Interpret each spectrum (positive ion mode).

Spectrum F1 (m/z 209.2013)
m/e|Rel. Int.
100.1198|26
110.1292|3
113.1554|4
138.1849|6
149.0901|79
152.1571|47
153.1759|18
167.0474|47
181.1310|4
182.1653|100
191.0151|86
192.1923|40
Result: Ion formula C13H25N2+; adduct and structure open. A better scan would help confirm this. RT 27.0 min.

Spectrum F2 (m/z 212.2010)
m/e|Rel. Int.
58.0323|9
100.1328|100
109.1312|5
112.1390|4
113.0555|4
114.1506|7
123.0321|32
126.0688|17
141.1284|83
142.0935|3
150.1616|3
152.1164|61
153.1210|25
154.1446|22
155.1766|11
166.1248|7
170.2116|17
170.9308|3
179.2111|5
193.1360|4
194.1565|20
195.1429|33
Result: Ion formula probably C13H26NO+. Much of the strong signal is not assigned to this ion. RT 27.3 min.

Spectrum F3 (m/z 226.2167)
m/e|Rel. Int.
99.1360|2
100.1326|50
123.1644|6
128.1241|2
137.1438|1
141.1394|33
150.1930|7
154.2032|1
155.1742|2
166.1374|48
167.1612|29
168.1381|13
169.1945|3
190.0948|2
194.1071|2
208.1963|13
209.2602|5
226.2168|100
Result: Ion formula probably C14H28NO+. A better scan would help confirm this. Much of the strong signal is not assigned to this ion. RT 26.8 min.

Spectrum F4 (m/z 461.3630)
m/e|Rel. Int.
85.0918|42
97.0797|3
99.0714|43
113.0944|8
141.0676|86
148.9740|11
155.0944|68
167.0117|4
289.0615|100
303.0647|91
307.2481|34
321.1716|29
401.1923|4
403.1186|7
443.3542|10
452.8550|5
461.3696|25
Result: Ion formula probably C29H49O4+. A better scan would help confirm this. Much of the strong signal is not assigned to this ion. RT 26.8 min.

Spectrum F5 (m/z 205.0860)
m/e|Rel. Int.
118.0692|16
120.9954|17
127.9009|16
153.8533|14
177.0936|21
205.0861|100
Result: Ion formula probably C12H13O3+. A better scan would help confirm this. RT 27.0 min.

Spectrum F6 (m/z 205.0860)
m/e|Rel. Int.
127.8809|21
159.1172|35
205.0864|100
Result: Ion formula probably C12H13O3+. A better scan would help confirm this. RT 27.4 min.

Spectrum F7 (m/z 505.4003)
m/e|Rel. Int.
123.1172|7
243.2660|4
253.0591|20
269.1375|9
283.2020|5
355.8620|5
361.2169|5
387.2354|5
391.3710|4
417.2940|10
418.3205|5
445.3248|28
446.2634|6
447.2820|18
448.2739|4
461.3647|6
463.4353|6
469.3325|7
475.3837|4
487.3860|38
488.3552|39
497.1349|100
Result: Ion formula probably C30H53N2O4+. A better scan would help confirm this. RT 26.9 min.

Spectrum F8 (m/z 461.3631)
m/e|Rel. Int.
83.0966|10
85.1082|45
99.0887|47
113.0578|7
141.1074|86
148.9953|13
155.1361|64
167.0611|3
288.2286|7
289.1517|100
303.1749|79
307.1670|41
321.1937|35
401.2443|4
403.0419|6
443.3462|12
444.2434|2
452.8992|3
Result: Ion formula C29H49O4+; adduct and structure open. A better scan would help confirm this. Much of the strong signal is not assigned to this ion. RT 27.5 min.

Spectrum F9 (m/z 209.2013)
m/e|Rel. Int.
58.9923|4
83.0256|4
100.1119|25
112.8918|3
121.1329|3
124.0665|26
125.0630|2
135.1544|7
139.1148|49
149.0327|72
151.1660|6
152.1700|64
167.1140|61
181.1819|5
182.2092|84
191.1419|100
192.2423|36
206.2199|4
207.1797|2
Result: Ion formula C13H25N2+; adduct and structure open. A better scan would help confirm this. RT 27.2 min.

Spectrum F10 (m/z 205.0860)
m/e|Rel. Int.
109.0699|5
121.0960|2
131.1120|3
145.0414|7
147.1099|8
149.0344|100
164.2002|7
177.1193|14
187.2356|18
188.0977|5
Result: Ion formula probably C12H13O3+. A better scan would help confirm this. Much of the strong signal is not assigned to this ion. RT 27.0 min.

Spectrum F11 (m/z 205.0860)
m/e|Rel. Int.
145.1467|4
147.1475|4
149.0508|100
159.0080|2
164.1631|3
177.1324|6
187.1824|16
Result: Ion formula probably C12H13O3+. A better scan would help confirm this. Much of the strong signal is not assigned to this ion. RT 27.5 min.

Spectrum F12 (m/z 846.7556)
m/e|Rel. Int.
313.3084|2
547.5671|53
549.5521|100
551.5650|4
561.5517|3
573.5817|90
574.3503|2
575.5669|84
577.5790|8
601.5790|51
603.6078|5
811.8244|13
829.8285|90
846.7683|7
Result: Ion formula probably C53H100NO6+. RT 27.2 min.

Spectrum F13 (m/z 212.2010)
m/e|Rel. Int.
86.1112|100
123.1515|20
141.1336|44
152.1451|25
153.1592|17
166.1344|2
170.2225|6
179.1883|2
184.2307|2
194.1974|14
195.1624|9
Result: Ion formula C13H26NO+; adduct and structure open. A better scan would help confirm this. Much of the strong signal is not assigned to this ion. RT 26.9 min.

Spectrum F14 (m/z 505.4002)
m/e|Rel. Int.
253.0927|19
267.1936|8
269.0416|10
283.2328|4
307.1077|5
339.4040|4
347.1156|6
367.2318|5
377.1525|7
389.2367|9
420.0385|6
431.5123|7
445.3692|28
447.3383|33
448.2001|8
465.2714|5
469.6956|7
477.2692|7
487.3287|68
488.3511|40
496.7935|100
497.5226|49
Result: Ion formula probably C30H53N2O4+. A better scan would help confirm this. Much of the strong signal is not assigned to this ion. RT 26.8 min.

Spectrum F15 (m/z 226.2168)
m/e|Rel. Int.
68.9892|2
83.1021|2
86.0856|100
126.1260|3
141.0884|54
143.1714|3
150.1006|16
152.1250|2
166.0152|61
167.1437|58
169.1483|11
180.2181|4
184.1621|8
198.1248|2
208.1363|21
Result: Ion formula probably C14H28NO+. A better scan would help confirm this. RT 27.4 min.

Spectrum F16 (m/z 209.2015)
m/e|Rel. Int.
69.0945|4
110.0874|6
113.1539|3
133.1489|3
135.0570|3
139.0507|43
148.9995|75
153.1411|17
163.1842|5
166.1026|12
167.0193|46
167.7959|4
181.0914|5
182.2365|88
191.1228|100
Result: Ion formula C13H25N2+; adduct and structure open. A better scan would help confirm this. RT 27.4 min.

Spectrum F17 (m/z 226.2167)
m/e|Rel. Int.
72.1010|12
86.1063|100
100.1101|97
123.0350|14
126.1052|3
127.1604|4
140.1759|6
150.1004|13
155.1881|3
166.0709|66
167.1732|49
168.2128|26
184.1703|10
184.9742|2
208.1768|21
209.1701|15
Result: Ion formula probably C14H28NO+. A better scan would help confirm this. Much of the strong signal is not assigned to this ion. RT 27.0 min.

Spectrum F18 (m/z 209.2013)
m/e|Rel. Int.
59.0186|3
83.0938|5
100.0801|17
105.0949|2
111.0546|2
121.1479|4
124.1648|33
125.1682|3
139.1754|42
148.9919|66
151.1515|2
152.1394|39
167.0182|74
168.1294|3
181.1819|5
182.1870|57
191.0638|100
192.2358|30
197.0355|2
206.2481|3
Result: Ion formula C13H25N2+; adduct and structure open. A better scan would help confirm this. RT 26.7 min.

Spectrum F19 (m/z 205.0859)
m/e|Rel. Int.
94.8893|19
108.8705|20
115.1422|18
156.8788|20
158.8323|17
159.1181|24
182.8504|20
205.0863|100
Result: Ion formula probably C12H13O3+. A better scan would help confirm this. RT 27.3 min.

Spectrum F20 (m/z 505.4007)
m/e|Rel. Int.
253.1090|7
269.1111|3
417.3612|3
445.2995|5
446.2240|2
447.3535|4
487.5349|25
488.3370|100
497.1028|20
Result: Ion formula probably C30H53N2O4+. A better scan would help confirm this. Much of the strong signal is not assigned to this ion. RT 27.1 min.

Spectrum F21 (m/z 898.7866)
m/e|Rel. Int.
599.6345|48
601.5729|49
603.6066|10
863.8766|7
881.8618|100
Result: Ion formula probably C57H104NO6+. Much of the strong signal is not assigned to this ion. RT 27.2 min.

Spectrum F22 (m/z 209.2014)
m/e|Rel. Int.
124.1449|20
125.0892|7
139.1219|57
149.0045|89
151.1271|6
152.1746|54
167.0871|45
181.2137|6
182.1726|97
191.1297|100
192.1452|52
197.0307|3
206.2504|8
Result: Ion formula C13H25N2+; adduct and structure open. A better scan would help confirm this. RT 26.9 min.

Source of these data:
Instrument: LTQ Velos ETD
Run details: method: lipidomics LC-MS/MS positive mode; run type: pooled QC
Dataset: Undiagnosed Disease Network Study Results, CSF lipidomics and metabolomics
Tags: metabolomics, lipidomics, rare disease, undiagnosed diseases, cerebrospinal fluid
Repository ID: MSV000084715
